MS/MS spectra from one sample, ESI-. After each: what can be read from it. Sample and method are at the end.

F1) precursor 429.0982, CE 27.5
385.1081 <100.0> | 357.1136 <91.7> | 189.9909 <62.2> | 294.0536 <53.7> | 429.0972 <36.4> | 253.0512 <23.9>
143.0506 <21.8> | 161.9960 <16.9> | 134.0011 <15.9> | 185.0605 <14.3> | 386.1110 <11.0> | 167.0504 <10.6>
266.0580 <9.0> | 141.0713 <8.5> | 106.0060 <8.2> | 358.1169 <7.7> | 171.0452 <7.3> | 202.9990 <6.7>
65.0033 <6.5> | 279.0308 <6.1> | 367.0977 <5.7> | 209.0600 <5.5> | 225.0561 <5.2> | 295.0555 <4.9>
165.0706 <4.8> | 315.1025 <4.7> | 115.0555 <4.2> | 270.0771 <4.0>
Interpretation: Best ion formula, uncertain: C25H17O7-.
Ranked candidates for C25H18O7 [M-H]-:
  CC(C)=C1Oc2c(ccc3c2C(c2ccc(-c4cccc(C(=O)O)c4)o2)CC(=O)O3)C1=O: 0.09
  CC(C)=C1Oc2c(ccc3c2C(c2ccc(-c4ccc(C(=O)O)cc4)o2)CC(=O)O3)C1=O: 0.06
  CC(=O)c1c2c(c3oc(=O)cc(C)c3c1O)C(c1ccc(-c3ccccc3)o1)CC(=O)O2: 0.04
  other: 0.81
Annotated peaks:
  65.0033: C4HO-
  115.0555: C9H7-
  141.0713: C11H9-
  143.0506: C10H7O-
  165.0706: C13H9-
  167.0504: C12H7O-
  171.0452: C11H7O2-
  185.0605: C12H9O2-
  225.0561: C14H9O3-
  253.0512: C15H9O4-
  294.0536: C17H10O5-•
  315.1025: C21H15O3-
  357.1136: C23H17O4- loss of C2O3
  367.0977: C24H15O4- loss of CH2O3
  385.1081: C24H17O5- loss of CO2
  429.0972: precursor

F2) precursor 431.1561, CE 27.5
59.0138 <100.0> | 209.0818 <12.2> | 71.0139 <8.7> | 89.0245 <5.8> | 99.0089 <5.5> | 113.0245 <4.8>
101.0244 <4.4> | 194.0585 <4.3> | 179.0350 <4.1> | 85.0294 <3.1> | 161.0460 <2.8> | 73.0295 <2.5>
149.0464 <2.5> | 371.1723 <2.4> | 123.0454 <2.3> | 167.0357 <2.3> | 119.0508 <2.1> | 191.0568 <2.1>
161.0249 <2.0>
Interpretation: [M+CH3COO]- of C17H24O9; a weak lead is Syringin, COc1cc(C=CCO)cc(OC)c1OC1OC(CO)C(O)C(O)C1O or something close to it. Class: Organooxygen compounds.
Ranked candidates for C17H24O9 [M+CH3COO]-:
  Syringin, COc1cc(C=CCO)cc(OC)c1OC1OC(CO)C(O)C(O)C1O: 0.70
  COc1ccc(C=CCO)c(OC)c1OC1OC(CO)C(O)C(O)C1O: 0.05
  COc1cc(C=CCO)c(OC)c(OC2OC(CO)C(O)C(O)C2O)c1: 0.04
  other: 0.21
Annotated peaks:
  59.0138: C2H3O2-
  71.0139: C3H3O2-
  89.0245: C3H5O3-
  99.0089: C4H3O3-
  101.0244: C4H5O3-
  113.0245: C5H5O3-
  179.0350: C9H7O4-
  209.0818: C11H13O4-

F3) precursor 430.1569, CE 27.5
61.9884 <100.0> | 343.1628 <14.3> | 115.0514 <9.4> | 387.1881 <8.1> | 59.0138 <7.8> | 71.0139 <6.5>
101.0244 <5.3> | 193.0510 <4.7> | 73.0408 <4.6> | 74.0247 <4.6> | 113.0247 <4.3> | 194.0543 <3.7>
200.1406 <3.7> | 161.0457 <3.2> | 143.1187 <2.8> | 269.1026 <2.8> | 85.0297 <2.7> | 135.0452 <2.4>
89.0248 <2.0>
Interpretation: Fragments with one fitting formula: 115.0514 C4H7N2O2-, 101.0244 C4H5O3-, 71.0139 C3H3O2-, 59.0138 C2H3O2-.

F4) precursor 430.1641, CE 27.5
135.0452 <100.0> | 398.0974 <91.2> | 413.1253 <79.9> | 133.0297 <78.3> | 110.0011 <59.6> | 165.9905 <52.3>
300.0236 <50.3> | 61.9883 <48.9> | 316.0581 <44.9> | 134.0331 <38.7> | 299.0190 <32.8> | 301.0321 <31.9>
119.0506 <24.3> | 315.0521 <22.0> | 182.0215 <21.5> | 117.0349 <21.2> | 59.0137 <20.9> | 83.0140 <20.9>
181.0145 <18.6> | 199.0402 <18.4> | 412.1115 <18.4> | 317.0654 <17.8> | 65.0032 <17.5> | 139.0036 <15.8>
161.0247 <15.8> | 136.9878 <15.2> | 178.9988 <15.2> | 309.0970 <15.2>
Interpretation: Fragments with one fitting formula: 83.0140 C4H3O2-, 59.0137 C2H3O2-.

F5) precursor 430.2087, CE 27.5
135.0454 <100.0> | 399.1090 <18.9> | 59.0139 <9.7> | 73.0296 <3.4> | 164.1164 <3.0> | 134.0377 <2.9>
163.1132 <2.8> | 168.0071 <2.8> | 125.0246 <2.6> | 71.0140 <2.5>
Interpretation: Formula candidates: C20H32NO9- (score 0.75, explains 76%). Top candidate: [M-H]- of C20H33NO9. Assuming C20H32NO9-: main product ions: 135.0454 C8H7O2-, 59.0139 C2H3O2-.

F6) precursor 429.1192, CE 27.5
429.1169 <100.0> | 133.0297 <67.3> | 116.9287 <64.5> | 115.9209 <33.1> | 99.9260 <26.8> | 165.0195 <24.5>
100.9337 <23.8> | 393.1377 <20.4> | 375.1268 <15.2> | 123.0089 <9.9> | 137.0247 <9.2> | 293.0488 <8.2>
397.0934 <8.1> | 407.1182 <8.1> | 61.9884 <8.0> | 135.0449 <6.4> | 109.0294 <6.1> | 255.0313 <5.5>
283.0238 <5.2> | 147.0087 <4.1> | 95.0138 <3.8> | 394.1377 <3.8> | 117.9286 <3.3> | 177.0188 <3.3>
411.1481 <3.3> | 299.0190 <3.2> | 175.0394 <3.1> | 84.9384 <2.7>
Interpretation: Neutral losses: CH4O to 397.0934. Fragments with one fitting formula: 109.0294 C6H5O2-, 95.0138 C5H3O2-.

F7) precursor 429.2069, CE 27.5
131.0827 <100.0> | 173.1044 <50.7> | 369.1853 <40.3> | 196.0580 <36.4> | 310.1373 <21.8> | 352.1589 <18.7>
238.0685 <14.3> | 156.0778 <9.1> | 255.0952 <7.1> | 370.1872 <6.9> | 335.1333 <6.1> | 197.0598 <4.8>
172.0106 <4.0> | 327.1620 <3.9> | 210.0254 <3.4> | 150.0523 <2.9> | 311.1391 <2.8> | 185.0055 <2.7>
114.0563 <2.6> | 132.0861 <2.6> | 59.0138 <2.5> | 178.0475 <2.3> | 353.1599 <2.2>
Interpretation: Neutral losses: C2H4O2 to 369.1853. Fragments with one fitting formula: 173.1044 C6H13N4O2-, 156.0778 C6H10N3O2-, 131.0827 C5H11N2O2-.

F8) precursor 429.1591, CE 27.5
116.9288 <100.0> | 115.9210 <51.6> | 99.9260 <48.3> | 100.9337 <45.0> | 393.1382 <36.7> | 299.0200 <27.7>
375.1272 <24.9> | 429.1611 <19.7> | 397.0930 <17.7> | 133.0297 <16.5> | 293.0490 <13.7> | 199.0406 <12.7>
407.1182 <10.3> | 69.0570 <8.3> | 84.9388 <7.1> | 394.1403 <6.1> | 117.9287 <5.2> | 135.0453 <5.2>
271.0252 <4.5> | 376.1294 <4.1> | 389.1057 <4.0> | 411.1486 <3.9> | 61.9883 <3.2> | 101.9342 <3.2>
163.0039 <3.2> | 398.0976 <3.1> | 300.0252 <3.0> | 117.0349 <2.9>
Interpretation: Neutral losses: 2 H2O to 393.1382, 3 H2O to 375.1272.

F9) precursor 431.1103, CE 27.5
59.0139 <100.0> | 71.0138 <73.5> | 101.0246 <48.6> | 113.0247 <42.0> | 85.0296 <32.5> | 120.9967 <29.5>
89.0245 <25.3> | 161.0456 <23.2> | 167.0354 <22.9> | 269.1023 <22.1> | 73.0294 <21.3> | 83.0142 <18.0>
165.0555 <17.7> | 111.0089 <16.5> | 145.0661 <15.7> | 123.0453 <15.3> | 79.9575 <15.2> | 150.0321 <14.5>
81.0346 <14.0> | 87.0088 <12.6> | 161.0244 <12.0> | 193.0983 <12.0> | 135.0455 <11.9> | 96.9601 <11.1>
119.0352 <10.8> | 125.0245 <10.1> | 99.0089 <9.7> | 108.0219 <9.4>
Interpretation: Fragments with one fitting formula: 161.0456 C6H9O5-, 125.0245 C6H5O3-, 123.0453 C7H7O2-, 119.0352 C4H7O4-, 113.0247 C5H5O3-, 111.0089 C5H3O3-, 101.0246 C4H5O3-, 99.0089 C4H3O3-, 89.0245 C3H5O3-, 87.0088 C3H3O3-, 85.0296 C4H5O2-, 83.0142 C4H3O2-, 81.0346 C5H5O-, 73.0294 C3H5O2-, 71.0138 C3H3O2-, 59.0139 C2H3O2-. Commonly read as 161.0456 (hexose fragment), 113.0247 (hexuronic acid or hexose fragment), 89.0245 (lactate), though other structures fit.

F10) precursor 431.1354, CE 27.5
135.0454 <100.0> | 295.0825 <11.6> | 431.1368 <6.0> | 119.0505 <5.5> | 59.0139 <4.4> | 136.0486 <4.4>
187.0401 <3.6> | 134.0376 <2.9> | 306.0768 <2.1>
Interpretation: C22H23O9-; most likely C22H24O9 as [M-H]-. No structure assigned.
Annotated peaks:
  59.0139: C2H3O2-
  119.0505: C8H7O-
  135.0454: C8H7O2-
  295.0825: C14H15O7-
  431.1368: precursor

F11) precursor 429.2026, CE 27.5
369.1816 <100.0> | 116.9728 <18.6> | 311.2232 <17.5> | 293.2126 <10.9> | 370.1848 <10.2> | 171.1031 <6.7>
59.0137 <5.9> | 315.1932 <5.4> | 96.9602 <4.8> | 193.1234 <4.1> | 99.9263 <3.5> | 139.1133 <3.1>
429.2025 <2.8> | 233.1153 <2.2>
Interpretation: Formula candidates: C23H29N2O6- (score 0.24, explains 54%). Neutral losses: C2H4O2 to 369.1816. Fragments with one fitting formula: 171.1031 C9H15O3-, 59.0137 C2H3O2-.

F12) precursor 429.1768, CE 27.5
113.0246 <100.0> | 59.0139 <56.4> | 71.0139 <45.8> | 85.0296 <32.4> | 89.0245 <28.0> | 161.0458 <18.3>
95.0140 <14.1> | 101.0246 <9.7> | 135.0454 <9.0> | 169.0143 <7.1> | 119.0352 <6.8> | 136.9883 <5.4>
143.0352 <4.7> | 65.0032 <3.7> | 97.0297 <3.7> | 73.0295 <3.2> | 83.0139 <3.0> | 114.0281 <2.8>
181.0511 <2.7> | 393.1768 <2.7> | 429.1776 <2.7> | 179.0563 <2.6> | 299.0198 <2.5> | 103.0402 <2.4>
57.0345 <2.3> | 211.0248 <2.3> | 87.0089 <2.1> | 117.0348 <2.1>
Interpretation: [M-H]- of C20H30O10; a weak lead is CC1OC(OC2C(O)C(CO)OC(OCCc3ccccc3)C2O)C(O)C(O)C1O or something close to it.
Annotated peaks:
  59.0139: C2H3O2-
  71.0139: C3H3O2-
  85.0296: C4H5O2-
  89.0245: C3H5O3-
  95.0140: C5H3O2-
  101.0246: C4H5O3-
  113.0246: C5H5O3-
  119.0352: C4H7O4-
  135.0454: C8H7O2-
  143.0352: C6H7O4-
  161.0458: C6H9O5-
  169.0143: C7H5O5-
  429.1776: precursor

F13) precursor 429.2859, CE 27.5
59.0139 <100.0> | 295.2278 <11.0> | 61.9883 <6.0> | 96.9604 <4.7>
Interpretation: Best ion formula, uncertain: C23H41O7-.
Annotated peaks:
  59.0139: C2H3O2-
  295.2278: C18H31O3-

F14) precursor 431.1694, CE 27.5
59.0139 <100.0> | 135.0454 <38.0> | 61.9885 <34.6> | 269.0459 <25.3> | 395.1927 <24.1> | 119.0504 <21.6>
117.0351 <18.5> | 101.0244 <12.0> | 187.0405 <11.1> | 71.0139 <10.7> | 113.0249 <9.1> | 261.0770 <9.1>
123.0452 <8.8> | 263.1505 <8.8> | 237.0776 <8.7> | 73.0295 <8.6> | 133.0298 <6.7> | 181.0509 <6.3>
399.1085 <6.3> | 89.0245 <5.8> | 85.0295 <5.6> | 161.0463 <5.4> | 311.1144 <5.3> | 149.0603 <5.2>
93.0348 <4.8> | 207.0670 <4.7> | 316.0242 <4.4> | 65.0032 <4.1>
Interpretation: Neutral losses: HCl to 395.1927. Fragments with one fitting formula: 123.0452 C7H7O2-, 113.0249 C5H5O3-, 101.0244 C4H5O3-, 89.0245 C3H5O3-, 85.0295 C4H5O2-, 73.0295 C3H5O2-, 71.0139 C3H3O2-, 59.0139 C2H3O2-.

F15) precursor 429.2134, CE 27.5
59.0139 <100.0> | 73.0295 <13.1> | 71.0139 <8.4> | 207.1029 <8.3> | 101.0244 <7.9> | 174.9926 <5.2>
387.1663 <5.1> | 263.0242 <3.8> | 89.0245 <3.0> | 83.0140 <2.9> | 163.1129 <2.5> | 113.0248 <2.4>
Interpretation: C21H33O9-; most likely C21H34O9 as [M-H]-. No structure assigned.
Annotated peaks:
  59.0139: C2H3O2-
  71.0139: C3H3O2-
  73.0295: C3H5O2-
  101.0244: C4H5O3-
  207.1029: C12H15O3-
  387.1663: C18H27O9- loss of C3H6

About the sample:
Study organism: Scutellaria barbata
Acquired on: Q Exactive
Data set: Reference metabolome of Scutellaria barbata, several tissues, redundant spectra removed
